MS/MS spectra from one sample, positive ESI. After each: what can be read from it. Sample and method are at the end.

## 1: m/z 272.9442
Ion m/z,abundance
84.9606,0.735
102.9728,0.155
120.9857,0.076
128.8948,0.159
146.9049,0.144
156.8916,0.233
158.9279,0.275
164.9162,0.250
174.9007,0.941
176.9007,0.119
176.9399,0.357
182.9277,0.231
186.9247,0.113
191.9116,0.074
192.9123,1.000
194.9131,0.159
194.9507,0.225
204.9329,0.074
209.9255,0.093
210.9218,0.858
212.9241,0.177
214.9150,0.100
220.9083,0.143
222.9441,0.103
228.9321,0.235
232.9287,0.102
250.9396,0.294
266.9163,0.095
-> Reads as inorganic or metal-containing ion. (p = 0.80). Retention 734 s.

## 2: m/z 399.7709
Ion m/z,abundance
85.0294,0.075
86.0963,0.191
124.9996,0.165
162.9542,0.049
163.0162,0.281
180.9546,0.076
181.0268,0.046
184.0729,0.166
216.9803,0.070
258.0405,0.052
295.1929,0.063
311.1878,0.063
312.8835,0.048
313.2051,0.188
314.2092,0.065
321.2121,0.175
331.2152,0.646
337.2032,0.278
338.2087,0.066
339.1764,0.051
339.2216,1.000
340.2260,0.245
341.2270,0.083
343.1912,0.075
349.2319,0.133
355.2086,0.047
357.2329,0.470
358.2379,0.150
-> Formula: undetermined. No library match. Retention 400 s.

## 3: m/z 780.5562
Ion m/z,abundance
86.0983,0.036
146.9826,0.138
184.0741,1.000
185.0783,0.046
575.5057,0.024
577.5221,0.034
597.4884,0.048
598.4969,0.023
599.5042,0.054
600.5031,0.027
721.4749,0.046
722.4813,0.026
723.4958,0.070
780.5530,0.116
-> Tentative composition C42H80NNaO8P+. Likely class: Glycerophospholipids. (p = 0.62). Retention 635 s.
Assigned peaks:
- 780.5530 = C42H80NNaO8P+ precursor
- 723.4958 = C39H73NaO8P+ (C3H7N lost)
- 146.9826 = C2H5NaO4P+

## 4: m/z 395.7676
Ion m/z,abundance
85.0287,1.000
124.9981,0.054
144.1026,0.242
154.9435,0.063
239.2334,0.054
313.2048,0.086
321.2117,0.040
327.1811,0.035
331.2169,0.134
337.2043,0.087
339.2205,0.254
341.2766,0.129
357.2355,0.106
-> Formula: undetermined. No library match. Retention 411 s.

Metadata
Species: Mus musculus
Acquired on: impact
Preparation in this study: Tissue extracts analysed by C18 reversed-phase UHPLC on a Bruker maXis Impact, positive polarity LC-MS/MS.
Study design: Untargeted metabolomics of mouse reproductive tract tissue after vaginal colonization with GBS, Candida or Trichomonas. Tissues sampled are vagina, cervix and uterus at different days post colonization.
Treatment: GBS colonization
Material: cervix
Method: C18 RP-UHPLC positive maXis Impact
Keywords: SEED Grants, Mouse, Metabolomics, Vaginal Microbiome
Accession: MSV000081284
